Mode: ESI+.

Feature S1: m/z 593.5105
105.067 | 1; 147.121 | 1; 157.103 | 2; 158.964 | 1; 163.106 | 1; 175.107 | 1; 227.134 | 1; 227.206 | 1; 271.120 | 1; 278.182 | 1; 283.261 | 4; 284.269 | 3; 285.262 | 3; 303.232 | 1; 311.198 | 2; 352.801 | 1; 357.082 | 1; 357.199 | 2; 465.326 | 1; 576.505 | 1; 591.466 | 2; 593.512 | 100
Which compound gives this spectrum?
Ion formula probably C35H70NaO5+. This ion alone may not settle the call. Retention 12.3 min.

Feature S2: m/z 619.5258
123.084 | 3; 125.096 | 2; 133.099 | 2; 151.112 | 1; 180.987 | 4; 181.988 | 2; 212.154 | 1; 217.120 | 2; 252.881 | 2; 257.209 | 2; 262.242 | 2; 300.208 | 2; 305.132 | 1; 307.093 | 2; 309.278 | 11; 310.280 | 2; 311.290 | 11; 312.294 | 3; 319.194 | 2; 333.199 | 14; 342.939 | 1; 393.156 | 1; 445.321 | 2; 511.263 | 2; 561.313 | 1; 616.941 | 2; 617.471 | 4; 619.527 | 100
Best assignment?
Ion formula probably C39H71O5+. A better scan would help confirm this. Retention 12.3 min.

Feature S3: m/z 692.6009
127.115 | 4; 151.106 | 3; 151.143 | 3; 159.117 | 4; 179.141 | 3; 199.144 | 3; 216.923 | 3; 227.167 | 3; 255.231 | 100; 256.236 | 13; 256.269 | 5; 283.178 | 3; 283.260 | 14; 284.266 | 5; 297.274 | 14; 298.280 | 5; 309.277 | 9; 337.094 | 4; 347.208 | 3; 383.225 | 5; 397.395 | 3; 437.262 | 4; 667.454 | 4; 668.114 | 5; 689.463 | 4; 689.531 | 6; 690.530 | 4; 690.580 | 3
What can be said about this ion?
Candidate ion formulas, none certain: C39H82NO8+ (31% of fragment height). Retention 12.4 min.

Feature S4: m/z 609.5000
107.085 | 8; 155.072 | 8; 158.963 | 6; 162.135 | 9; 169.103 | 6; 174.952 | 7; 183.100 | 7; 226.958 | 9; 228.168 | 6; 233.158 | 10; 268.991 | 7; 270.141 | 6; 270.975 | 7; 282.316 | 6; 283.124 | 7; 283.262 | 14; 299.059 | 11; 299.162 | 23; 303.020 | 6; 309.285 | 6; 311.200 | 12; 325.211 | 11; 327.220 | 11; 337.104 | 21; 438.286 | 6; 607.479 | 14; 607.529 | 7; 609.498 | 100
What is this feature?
Low-mass fragments fit 107.085 C8H11+. Retention 12.5 min.

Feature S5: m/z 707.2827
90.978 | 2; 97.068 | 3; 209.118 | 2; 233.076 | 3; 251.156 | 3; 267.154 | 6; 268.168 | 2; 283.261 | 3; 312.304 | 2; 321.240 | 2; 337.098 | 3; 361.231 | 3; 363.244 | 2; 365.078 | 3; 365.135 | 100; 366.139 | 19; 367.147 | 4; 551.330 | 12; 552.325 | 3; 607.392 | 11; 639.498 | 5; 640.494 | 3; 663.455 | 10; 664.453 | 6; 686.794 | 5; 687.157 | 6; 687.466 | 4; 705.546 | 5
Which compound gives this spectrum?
Ion formula probably C40H44NaO10+. A better scan would help confirm this. Retention 12.6 min.

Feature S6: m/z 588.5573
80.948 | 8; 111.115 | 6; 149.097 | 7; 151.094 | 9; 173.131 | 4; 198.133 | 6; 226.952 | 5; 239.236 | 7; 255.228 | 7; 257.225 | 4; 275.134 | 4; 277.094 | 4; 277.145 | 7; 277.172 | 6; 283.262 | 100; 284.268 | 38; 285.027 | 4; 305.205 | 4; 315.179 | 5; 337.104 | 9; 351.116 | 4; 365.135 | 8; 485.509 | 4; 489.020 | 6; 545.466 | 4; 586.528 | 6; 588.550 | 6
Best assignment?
Ion C35H74NO5+, likely [M+NH4]+ of C35H70O5; structure open. A better scan would help confirm this. Retention 12.8 min.
Structure candidates for C35H70O5 [M+NH4]+, most likely first: 2-[2-(2-tridecoxyethoxy)ethoxy]ethyl hexadecanoate, CCCCCCCCCCCCCCCC(=O)OCCOCCOCCOCCCCCCCCCCCCC (37%); other (63%)

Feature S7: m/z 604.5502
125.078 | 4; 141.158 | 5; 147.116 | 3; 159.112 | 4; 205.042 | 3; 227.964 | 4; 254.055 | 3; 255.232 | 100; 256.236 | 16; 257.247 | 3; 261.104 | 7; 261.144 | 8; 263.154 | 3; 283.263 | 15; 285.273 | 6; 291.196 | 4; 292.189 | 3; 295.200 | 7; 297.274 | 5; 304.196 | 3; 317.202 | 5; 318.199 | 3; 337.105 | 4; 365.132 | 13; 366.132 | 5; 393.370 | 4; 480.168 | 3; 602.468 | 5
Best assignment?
Ion formula probably C35H74NO6+. Retention 12.8 min.
Structure candidates for C35H70O6 [M+NH4]+, most likely first: CCCCCCCCCCCCCOCCOCCOCCOCCOC(=O)CCCCCCCCCCCCC (in silico) (17%); other (83%)

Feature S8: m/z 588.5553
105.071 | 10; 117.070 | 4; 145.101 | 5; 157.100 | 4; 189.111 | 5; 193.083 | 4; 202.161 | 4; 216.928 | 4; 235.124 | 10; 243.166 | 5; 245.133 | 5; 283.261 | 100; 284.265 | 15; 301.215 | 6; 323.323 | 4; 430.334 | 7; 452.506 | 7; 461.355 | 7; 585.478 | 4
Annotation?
Ion C35H74NO5+, likely [M+NH4]+ of C35H70O5; structure open. A better scan would help confirm this. Retention 12.8 min.
Structure candidates for C35H70O5 [M+NH4]+, most likely first: 2-[2-(2-tridecoxyethoxy)ethoxy]ethyl hexadecanoate, CCCCCCCCCCCCCCCC(=O)OCCOCCOCCOCCCCCCCCCCCCC (42%); other (58%)

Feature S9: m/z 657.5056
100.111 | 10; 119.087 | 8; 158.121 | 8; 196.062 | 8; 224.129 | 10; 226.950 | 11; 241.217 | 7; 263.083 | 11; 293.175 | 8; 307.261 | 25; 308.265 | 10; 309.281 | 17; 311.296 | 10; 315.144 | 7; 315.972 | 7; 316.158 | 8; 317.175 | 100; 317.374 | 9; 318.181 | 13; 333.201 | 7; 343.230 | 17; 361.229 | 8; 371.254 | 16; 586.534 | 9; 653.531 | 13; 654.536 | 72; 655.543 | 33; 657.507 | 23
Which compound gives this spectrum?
Low-mass fragments fit 100.111 C6H14N+. Retention 12.8 min.

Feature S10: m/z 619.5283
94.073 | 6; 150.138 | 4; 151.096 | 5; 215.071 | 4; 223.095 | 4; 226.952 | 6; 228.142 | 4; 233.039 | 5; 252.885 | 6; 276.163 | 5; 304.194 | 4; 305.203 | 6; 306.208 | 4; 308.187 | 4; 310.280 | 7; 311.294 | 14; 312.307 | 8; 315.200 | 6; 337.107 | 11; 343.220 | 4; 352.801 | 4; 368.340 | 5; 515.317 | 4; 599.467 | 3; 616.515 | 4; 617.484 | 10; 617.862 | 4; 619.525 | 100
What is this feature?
Ion formula probably C39H71O5+. Retention 12.8 min.

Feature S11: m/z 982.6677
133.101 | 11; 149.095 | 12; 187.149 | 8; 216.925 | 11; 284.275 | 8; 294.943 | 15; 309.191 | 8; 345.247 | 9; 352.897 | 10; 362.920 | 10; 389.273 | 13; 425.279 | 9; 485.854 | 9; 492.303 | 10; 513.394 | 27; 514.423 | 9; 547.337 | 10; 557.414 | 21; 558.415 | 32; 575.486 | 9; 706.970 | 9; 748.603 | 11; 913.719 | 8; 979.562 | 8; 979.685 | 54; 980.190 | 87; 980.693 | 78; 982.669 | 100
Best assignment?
Low-mass fragments fit 133.101 C10H13+. Retention 12.8 min.

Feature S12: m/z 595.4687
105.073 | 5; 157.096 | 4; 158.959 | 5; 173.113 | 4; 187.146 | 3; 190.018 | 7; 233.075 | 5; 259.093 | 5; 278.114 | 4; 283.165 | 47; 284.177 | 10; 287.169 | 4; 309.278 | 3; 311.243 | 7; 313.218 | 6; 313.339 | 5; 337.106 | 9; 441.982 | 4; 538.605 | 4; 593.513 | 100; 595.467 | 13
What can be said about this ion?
Ion formula probably C39H63O4+. A better scan would help confirm this. Much of the strong signal is not assigned to this ion. Retention 12.8 min.

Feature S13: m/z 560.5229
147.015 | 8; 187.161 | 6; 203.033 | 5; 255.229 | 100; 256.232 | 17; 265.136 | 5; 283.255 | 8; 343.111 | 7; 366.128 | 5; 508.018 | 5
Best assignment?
Composition C33H70NO5+; not identified further. A better scan would help confirm this. Much of the strong signal is not assigned to this ion. Retention 12.9 min.

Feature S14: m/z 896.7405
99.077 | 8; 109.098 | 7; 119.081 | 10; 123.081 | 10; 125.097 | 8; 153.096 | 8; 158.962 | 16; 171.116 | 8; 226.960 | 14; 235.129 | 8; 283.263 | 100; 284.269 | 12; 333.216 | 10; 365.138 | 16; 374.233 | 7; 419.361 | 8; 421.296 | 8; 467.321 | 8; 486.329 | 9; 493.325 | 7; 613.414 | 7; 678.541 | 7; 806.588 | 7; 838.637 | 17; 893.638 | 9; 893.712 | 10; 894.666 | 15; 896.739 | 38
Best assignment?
Low-mass fragments fit 171.116 C13H15+, 119.081 C4H11N2O2+. Retention 12.9 min.

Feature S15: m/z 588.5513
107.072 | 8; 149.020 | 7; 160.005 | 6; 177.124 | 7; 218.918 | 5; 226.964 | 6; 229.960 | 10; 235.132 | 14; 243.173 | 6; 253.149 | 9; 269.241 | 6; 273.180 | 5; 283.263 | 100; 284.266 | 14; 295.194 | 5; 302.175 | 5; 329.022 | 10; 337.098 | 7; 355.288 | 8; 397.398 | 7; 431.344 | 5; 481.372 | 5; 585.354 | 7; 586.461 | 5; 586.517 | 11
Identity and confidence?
Ion C35H74NO5+, likely [M+NH4]+ of C35H70O5; structure open. A better scan would help confirm this. Retention 13.0 min.
Structure candidates for C35H70O5 [M+NH4]+, most likely first: 2-[2-(2-tridecoxyethoxy)ethoxy]ethyl hexadecanoate, CCCCCCCCCCCCCCCC(=O)OCCOCCOCCOCCCCCCCCCCCCC (37%); other (63%)

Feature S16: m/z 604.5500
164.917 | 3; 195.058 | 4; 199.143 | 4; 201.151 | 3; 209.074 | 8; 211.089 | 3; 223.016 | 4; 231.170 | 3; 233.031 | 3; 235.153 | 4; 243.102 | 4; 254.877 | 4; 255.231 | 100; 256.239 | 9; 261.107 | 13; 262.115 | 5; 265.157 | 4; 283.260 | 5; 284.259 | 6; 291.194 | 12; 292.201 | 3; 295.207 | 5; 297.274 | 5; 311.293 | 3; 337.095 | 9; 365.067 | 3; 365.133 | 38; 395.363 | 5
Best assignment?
Ion formula probably C35H74NO6+. Retention 13.1 min.
Structure candidates for C35H70O6 [M+NH4]+, most likely first: CCCCCCCCCCCCCOCCOCCOCCOCCOC(=O)CCCCCCCCCCCCC (in silico) (17%); other (83%)

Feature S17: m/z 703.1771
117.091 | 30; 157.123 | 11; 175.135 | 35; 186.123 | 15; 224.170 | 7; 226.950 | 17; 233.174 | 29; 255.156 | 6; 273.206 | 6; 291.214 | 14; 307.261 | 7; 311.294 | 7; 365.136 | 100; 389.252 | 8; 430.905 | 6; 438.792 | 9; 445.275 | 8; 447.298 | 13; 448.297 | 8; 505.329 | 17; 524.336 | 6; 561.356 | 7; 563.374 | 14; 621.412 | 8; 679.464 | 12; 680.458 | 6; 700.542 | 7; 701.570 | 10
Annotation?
Low-mass fragments fit 157.123 C9H17O2+, 117.091 C6H13O2+. Retention 13.1 min.

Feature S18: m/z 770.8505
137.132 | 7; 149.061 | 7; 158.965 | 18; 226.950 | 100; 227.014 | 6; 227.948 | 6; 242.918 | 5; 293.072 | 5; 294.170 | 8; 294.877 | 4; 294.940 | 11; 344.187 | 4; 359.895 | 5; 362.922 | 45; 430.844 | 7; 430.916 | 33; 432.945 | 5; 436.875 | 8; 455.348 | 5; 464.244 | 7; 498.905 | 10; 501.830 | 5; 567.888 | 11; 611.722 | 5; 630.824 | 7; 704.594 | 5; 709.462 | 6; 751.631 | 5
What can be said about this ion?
Reads as salt cluster ion (C11H7O18F6Na10+). A better scan would help confirm this. Retention 13.3 min.

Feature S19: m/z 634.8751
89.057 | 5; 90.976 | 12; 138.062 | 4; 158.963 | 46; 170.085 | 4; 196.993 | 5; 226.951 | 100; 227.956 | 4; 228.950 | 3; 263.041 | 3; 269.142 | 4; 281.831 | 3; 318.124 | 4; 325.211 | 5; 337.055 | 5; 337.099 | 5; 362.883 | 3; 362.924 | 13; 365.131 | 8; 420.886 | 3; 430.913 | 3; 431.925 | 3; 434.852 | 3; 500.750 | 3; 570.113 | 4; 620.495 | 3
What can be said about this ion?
Reads as inorganic or metal-containing ion. Retention 13.3 min.

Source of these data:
Sample origin: Homo sapiens
Acquired on: maXis
Study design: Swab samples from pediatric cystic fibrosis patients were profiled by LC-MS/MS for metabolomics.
Method: maXis LC-MS/MS
Clinical group: pediatric cystic fibrosis
Dataset: Pediatric CF samples
